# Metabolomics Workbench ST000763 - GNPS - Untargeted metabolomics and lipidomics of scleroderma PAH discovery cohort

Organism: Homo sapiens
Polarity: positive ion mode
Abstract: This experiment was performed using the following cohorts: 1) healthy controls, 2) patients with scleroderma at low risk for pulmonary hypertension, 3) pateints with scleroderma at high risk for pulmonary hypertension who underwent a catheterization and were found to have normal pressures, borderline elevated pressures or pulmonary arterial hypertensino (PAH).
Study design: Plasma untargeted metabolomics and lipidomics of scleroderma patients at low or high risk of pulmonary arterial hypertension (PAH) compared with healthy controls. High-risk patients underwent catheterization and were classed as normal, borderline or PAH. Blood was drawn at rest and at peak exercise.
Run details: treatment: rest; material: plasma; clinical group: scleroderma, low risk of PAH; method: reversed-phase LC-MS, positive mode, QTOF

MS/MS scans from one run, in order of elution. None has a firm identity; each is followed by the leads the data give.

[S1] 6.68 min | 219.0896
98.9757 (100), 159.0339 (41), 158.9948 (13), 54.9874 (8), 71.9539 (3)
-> Reads as metal adduct ion. Estimated probability 0.71.

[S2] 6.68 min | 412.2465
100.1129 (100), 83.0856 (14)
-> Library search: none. Formula candidates: C25H34NO4+ (score 0.42, explains 85%). Low-mass fragments fit 100.1129 C6H14N+, 83.0856 C6H11+.

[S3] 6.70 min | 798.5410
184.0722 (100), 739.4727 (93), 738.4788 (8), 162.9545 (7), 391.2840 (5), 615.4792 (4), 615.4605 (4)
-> Probably PC 34:1, C42H82NO8P, as [M+K]+. Estimated probability 0.74.
Peak formulas, by exact mass: 162.9545 C2H5KO4P+; 391.2840 C24H39O4+; 738.4788 C39H74KNO7P+ loss of C3H8O; 739.4727 C39H73KO8P+ loss of C3H9N

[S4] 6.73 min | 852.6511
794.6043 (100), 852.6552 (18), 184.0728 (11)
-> Ion formula probably C47H92NNaO8P+. This ion alone may not settle the call.

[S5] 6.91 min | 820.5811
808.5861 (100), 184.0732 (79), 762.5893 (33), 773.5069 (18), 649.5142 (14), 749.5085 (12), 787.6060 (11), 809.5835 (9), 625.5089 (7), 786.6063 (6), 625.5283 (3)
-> Ion formula probably C47H83NO8P+. Estimated probability 0.61.
Peak formulas, by exact mass: 184.0732 C5H15NO4P+; 749.5085 C43H74O8P+ loss of C4H9N

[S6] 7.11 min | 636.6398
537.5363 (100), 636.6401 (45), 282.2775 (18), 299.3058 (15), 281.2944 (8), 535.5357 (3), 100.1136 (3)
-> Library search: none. Formula candidates: C45H82N+ (score 0.18, explains 41%).

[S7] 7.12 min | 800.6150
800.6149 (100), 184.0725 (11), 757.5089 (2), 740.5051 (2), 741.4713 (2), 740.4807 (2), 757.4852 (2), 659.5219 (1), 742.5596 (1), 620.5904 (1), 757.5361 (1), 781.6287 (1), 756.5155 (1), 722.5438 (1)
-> Ion formula probably C45H87NO8P+. Estimated probability 0.90.
Peak formulas, by exact mass: 184.0725 C5H15NO4P+; 722.5438 C42H77NO6P+ loss of C3H10O2; 800.6149 precursor

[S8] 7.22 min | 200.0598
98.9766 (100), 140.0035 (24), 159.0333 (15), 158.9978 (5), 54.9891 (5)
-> Probably not a sample metabolite as such: calcium adduct ion, CaC7H14NO3+. Estimated probability 0.58.

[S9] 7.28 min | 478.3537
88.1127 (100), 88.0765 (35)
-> Ion formula probably C28H48NO5+. Estimated probability 0.62.
Peak formulas, by exact mass: 88.0765 C4H10NO+; 88.1127 C5H14N+

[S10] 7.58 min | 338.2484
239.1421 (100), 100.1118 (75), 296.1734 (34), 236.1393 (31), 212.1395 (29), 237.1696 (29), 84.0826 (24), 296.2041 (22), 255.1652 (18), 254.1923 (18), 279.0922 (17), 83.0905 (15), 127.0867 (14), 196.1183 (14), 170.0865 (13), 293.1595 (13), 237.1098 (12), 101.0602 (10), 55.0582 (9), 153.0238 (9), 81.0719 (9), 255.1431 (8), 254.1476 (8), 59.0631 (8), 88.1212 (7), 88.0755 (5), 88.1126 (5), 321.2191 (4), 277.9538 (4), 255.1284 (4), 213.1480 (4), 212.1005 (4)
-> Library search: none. No formula scored well. Low-mass fragments fit 101.0602 C5H9O2+, 100.1118 C6H14N+.

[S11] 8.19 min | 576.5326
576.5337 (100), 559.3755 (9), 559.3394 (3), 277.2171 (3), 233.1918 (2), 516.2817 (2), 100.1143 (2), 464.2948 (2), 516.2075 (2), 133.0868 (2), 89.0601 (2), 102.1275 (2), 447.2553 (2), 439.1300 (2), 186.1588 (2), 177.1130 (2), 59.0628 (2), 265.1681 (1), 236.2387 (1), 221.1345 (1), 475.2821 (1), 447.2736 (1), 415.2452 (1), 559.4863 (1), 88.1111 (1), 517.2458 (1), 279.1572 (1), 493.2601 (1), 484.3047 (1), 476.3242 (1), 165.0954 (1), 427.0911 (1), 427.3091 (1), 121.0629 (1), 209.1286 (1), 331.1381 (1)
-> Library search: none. No formula scored well. Low-mass fragments fit 102.1275 C6H16N+, 89.0601 C4H9O2+, 88.1111 C5H14N+. Commonly read as 89.0601 (polyethylene glycol unit), though other structures fit.

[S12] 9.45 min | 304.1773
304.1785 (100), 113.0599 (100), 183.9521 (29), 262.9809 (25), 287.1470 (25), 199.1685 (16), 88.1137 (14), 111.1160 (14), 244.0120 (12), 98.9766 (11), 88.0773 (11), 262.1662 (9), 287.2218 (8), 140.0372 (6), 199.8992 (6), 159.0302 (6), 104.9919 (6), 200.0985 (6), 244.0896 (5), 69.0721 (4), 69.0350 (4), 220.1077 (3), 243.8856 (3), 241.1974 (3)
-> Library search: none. Formula candidates: C14H26NO6+ (score 0.24, explains 39%). Low-mass fragments fit 111.1160 C8H15+.

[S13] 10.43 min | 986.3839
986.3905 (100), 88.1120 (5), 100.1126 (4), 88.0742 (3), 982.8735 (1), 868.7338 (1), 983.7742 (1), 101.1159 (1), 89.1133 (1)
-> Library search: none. No formula scored well. Low-mass fragments fit 100.1126 C6H14N+, 88.1120 C5H14N+.

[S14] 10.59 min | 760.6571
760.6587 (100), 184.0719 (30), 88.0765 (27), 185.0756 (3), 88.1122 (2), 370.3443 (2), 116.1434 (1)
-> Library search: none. No formula scored well. Low-mass fragments fit 88.1122 C5H14N+, 88.0765 C4H10NO+.

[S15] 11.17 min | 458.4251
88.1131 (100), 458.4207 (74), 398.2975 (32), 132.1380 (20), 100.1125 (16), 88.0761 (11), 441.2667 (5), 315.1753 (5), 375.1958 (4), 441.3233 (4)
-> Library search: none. No formula scored well. Low-mass fragments fit 132.1380 C7H18NO+, 100.1125 C6H14N+, 88.1131 C5H14N+, 88.0761 C4H10NO+.
